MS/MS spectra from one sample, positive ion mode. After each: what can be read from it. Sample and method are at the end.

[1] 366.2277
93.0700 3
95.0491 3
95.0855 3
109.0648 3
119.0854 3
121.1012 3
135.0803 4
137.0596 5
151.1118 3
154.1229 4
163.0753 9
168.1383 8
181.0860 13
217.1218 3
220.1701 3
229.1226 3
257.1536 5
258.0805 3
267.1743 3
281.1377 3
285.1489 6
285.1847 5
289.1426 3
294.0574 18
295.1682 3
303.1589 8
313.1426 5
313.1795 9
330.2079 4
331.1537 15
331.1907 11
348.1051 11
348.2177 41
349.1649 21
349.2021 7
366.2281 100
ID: Neutral losses: NH3 to 349.2021, H2O to 348.2177, H2O + NH3 to 331.1907. Main product ions: 348.2177 C20H30NO4+, 331.1907 C20H27O4+, 181.0860 C10H13O3+, 163.0753 C10H11O2+. Ion formula probably C20H32NO5+. Observed at 6.9 min.

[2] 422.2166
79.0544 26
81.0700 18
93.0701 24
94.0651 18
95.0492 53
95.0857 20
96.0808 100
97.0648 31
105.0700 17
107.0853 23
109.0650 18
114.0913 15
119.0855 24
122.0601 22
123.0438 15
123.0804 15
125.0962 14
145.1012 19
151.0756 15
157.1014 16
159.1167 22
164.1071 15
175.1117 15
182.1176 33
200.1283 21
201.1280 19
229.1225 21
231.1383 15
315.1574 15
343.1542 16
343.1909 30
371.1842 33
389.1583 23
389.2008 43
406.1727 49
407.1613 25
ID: Ion formula probably C22H32NO7+. A better scan would help confirm this. Observed at 6.9 min.

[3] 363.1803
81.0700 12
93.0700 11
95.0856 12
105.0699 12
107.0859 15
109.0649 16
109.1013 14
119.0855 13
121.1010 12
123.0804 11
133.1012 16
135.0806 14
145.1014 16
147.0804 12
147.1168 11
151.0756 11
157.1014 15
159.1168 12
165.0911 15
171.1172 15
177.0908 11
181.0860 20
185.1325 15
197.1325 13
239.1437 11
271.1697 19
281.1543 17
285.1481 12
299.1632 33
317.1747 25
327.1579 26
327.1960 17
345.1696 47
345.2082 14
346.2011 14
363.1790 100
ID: Neutral losses: H2O to 345.1696, CH2O2 to 317.1747, CH2O2 + H2O to 299.1632. Main product ions: 345.1696 C20H25O5+, 299.1632 C19H23O3+. C20H27O6+; most likely C20H26O6 as [M+H]+. No structure assigned. Observed at 6.6 min.
Structure candidates for C20H26O6 [M+H]+, most likely first: CC1C(=O)C23CC1CCC2C12COC(=O)C1C(C)(C)C(O)CC2OC3=O (0.04); Nodosin, C=C1C(=O)C23CC1CC(O)C2C12COC(O)C1C(C)(C)CCC2OC3=O (0.03); CC1=CC(=O)C(O)C2(C)C1CC1OC(=O)CC3C(C)C(O)C(=O)C2C13C (0.03); other (0.90)

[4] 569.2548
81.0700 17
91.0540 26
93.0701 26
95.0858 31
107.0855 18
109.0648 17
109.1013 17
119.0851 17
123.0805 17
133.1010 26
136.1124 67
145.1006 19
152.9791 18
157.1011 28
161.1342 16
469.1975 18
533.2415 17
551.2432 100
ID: Neutral losses: H2O to 551.2432. Low-mass fragments fit 157.1011 C12H13+, 136.1124 C9H14N+, 95.0858 C7H11+, 93.0701 C7H9+, 91.0540 C7H7+. Possible markers: 91.0540 (benzyl or tropylium). No formula scored well. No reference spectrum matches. Observed at 6.9 min.

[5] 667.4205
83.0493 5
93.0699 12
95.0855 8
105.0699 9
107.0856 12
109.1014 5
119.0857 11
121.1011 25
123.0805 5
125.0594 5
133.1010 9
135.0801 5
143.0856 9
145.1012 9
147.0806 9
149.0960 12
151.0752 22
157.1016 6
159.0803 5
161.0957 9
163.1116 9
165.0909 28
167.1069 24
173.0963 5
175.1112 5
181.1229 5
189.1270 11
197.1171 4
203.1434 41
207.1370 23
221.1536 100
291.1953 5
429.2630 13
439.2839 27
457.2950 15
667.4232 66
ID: Peaks explained: 439.2839 C28H39O4+, 221.1536 C14H21O2+, 203.1434 C14H19O+, 165.0909 C10H13O2+. Ion formula probably C40H59O8+. Observed at 7.0 min.

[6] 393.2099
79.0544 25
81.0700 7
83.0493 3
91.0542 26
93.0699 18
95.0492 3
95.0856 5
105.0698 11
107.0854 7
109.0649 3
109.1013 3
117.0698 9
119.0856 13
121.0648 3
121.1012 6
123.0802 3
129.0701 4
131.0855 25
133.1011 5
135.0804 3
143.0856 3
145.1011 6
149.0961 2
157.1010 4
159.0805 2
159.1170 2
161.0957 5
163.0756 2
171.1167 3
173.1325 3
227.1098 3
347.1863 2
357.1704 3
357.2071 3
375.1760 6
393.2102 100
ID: Low-mass fragments fit 131.0855 C10H11+, 119.0856 C9H11+, 93.0699 C7H9+, 91.0542 C7H7+, 79.0544 C6H7+. Possible markers: 91.0542 (benzyl or tropylium). Ranked ion formulas (unconfirmed): C22H33O4S+ (score 0.23, explains 96%). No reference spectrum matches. Observed at 6.8 min.

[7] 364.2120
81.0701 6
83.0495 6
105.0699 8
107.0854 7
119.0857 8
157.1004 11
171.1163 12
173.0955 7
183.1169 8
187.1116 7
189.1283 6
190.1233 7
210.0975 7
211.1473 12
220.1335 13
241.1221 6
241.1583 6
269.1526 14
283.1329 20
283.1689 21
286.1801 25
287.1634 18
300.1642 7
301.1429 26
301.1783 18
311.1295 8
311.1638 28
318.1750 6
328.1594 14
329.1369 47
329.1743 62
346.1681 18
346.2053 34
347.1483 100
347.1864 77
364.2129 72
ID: Neutral losses: NH3 to 347.1864, H2O + NH3 to 329.1743. Assigned ions: 347.1864 C20H27O5+, 329.1743 C20H25O4+. Composition C20H30NO5+; not identified further. Observed at 6.6 min.

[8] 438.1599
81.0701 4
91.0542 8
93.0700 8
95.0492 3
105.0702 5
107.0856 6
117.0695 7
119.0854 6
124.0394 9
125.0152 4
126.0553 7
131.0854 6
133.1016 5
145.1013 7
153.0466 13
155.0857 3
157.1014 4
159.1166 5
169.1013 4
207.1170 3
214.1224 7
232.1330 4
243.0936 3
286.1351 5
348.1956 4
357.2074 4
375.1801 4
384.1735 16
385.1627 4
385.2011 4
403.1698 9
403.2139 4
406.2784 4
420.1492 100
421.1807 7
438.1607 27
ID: Neutral losses: H2O to 420.1492. Low-mass fragments fit 126.0553 C6H8NO2+, 124.0394 C6H6NO2+, 117.0695 C9H9+, 93.0700 C7H9+, 91.0542 C7H7+. Ranked ion formulas (unconfirmed): C23H30Cl2NO3+ (score 0.15, explains 87%); C27H26ClNNaO+ (score 0.08, explains 83%). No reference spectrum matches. Observed at 6.9 min.

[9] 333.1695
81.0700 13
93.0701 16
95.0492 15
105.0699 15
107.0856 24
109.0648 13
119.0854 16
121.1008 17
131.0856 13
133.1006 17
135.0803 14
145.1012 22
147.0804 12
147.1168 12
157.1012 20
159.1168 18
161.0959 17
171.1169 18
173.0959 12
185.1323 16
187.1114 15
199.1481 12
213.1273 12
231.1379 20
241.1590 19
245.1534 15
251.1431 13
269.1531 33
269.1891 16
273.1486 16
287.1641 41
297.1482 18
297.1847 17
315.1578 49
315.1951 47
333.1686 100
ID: Neutral losses: H2O to 315.1578, CH2O2 to 287.1641, CH2O2 + H2O to 269.1531, C6H10O5 to 171.1169. Fragments: 287.1641 C18H23O3+, 269.1531 C18H21O2+, 107.0856 C8H11+. Composition C19H25O5+; not identified further. Observed at 6.8 min.

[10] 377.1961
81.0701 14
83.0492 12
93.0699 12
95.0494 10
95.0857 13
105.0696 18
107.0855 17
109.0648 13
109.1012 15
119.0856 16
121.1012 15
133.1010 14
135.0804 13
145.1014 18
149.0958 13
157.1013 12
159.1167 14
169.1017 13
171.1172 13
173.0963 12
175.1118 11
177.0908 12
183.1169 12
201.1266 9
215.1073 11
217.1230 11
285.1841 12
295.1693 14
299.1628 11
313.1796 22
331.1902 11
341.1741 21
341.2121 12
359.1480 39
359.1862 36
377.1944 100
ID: Neutral losses: H2O to 359.1862, 2 H2O to 341.1741, CH2O2 to 331.1902, CH2O2 + H2O to 313.1796. Peaks explained: 359.1862 C21H27O5+, 341.1741 C21H25O4+, 313.1796 C20H25O3+, 119.0856 C9H11+, 107.0855 C8H11+, 105.0696 C8H9+. C21H29O6+; most likely C21H28O6 as [M+H]+. No structure assigned. Observed at 6.9 min.

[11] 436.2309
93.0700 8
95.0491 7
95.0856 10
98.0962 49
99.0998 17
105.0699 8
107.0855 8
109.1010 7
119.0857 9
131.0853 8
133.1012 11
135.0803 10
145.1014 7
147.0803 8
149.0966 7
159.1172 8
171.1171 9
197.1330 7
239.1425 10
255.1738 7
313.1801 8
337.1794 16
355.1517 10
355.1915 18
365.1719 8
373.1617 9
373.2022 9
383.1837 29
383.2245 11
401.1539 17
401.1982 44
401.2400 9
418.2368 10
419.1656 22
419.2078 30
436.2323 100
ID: C21H35NNaO7+; most likely C21H35NO7 as [M+Na]+. No structure assigned. This ion alone may not settle the call. Observed at 7.0 min.

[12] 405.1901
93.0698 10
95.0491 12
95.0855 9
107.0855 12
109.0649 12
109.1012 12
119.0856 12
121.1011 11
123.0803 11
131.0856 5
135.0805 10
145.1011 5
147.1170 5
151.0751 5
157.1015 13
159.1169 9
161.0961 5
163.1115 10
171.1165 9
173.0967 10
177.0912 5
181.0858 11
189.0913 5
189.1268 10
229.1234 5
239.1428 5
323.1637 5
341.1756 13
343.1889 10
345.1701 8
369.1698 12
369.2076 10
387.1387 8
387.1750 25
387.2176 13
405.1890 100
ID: Neutral losses: 2 H2O to 369.1698, C2H4O2 to 345.1701. Ion formula probably C22H29O7+. Observed at 6.5 min.

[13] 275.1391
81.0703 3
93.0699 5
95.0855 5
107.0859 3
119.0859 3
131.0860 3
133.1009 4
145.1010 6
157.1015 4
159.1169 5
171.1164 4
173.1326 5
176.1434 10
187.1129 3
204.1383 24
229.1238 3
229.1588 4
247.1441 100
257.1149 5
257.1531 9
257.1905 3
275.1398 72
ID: Neutral losses: CO to 247.1441. Main product ions: 247.1441 C14H19N2O2+, 204.1383 C13H18NO+, 176.1434 C12H18N+. C15H19N2O3+; most likely C15H18N2O3 as [M+H]+. No structure assigned. Observed at 6.5 min.

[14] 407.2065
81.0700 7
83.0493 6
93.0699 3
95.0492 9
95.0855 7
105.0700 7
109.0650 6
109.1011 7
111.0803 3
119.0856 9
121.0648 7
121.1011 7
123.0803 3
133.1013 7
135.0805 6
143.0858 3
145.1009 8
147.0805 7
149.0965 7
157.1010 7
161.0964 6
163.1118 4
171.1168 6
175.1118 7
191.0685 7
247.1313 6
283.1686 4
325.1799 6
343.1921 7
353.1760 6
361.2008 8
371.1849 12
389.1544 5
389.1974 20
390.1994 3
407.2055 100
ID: Neutral losses: 2 H2O to 371.1849, CH2O2 to 361.2008. Fragment formulas: 371.1849 C22H27O5+, 361.2008 C21H29O5+, 119.0856 C9H11+, 95.0492 C6H7O+. C22H31O7+; most likely C22H30O7 as [M+H]+. No structure assigned. Observed at 6.5 min.
Structure candidates for C22H30O7 [M+H]+, most likely first: COC1=C(C)C2(O)CC(=O)OC3CC4C(C)CC(O)C(=O)C4(C)C(C)(C1=O)C32C (0.05); COC1=CC(C)C2CC3OC(O)C(O)C4C(C)=C(OC)C(=O)C(C2(C)C1=O)C34C (0.04); Picrasin E, COC1=CC(C)C2CC3OC(=O)CC4(O)C(C)C5OCOC5C(C2(C)C1=O)C34C (0.04); other (0.87)

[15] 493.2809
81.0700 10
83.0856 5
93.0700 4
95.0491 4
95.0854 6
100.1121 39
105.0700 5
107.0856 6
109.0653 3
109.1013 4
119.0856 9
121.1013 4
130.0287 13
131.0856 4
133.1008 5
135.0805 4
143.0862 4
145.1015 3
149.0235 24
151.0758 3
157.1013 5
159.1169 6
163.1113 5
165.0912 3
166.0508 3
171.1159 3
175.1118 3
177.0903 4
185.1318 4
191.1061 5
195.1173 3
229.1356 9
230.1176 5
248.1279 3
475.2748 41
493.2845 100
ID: Low-mass fragments fit 119.0856 C9H11+, 107.0856 C8H11+, 100.1121 C6H14N+, 95.0854 C7H11+, 81.0700 C6H9+. No formula scored well. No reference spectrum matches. Observed at 6.8 min.

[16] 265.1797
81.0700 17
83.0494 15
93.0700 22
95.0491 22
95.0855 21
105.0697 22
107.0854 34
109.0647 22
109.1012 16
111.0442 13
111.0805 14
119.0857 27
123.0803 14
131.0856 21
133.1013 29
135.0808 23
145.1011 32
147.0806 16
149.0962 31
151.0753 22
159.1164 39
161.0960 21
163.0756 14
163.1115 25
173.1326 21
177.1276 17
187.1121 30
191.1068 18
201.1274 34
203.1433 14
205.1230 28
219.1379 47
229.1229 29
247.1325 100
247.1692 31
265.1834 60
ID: Neutral losses: H2O to 247.1692, C2H6O to 219.1379. Low-mass fragments fit 163.1115 C11H15O+, 159.1164 C12H15+, 149.0962 C10H13O+, 119.0857 C9H11+, 107.0854 C8H11+. No formula scored well. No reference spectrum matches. Observed at 6.7 min.

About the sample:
Source given for the study: environmental samples
MS platform: Q Exactive
Preparation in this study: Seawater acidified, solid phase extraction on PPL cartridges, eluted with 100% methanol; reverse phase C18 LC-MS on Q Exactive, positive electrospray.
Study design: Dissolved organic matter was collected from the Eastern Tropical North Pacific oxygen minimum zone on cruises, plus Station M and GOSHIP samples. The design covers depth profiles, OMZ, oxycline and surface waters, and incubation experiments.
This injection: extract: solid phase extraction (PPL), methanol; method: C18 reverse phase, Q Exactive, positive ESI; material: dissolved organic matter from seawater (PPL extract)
Data set: Lab ETNP 2017 and 2018
